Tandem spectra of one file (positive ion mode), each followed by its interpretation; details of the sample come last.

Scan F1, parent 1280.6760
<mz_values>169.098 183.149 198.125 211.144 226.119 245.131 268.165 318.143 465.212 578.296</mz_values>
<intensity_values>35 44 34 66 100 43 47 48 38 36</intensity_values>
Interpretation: No confident match or formula. Eluted at 276 s.

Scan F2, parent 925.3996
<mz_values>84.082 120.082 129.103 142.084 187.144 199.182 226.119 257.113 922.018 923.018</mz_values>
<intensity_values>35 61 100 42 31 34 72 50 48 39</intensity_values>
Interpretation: Low-mass fragments fit 120.082 C8H10N+, 84.082 C5H10N+. Often a marker: 120.082 (phenylalanine immonium), 84.082 (lysine or pipecolate immonium); isomers are possible. Eluted at 277 s.

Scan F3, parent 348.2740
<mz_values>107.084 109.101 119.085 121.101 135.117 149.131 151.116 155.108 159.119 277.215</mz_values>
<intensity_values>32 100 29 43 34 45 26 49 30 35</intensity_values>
<label>"C8H11+" "C8H13+" "C9H11+" "C9H13+" "C10H15+" "C11H17+ (C7H21NO5 lost)" "" "C9H15O2+ (C9H23NO3 lost)" "C12H15+ (C6H23NO5 lost)" "C18H29O2+ (H9NO3 lost)"</label>
Interpretation: Ion C18H38NO5+, likely [M+NH4]+ of C18H34O5; structure open. Class: Fatty Acyls. Estimated probability 0.78. Eluted at 291 s.

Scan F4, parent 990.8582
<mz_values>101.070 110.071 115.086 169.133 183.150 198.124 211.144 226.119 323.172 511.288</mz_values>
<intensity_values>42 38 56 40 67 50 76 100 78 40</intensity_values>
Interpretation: Low-mass fragments fit 115.086 C5H11N2O+, 101.070 C4H9N2O+. Eluted at 306 s.

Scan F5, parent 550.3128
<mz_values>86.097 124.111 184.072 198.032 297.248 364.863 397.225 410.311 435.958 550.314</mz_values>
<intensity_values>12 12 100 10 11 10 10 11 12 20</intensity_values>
<label>"C5H12N+" "C8H14N+" "C5H15NO4P+" "C8H9NO3P+" "" "" "" "" "" "C26H49NO9P+ precursor"</label>
Interpretation: Tentative composition C26H49NO9P+. A better scan would help confirm this. Estimated probability 0.78. Eluted at 317 s.

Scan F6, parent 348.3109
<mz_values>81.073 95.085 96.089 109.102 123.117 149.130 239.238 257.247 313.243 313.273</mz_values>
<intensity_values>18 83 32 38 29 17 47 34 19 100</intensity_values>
<label>"" "C7H11+" "" "C8H13+" "C9H15+" "" "C16H31O+ (C3H11NO3 lost)" "C16H33O2+ (C3H9NO2 lost)" "" "C19H37O3+ (H2O + NH3 lost)"</label>
Interpretation: Ion C19H42NO4+, likely [M+NH4]+ of C19H38O4; structure open. Estimated probability 0.76. Eluted at 492 s.
Ranked candidates for C19H38O4 [M+NH4]+: Ceratodictyol, CCCCCCCCCCC(O)C=CCCCOCC(O)CO (0.22) | 3-[(E)-5-hydroxyhexadec-6-enoxy]propane-1,2-diol, CCCCCCCCCC=CC(O)CCCCOCC(O)CO (0.05) | other (0.73)

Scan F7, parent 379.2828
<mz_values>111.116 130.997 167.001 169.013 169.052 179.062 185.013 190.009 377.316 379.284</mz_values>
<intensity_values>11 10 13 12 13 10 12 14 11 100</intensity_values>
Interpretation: The ion is C21H40NaO4+. Another ion of the same compound would help confirm this. Eluted at 500 s.

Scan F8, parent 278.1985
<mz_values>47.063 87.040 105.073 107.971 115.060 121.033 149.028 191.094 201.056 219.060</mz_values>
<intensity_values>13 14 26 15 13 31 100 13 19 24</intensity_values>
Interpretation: No confident match or formula. Eluted at 583 s.

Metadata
Sample origin: Homo sapiens
Acquired on: maXis
Sample: method: RPLC positive mode, maXis impact HD; material: breast milk
Data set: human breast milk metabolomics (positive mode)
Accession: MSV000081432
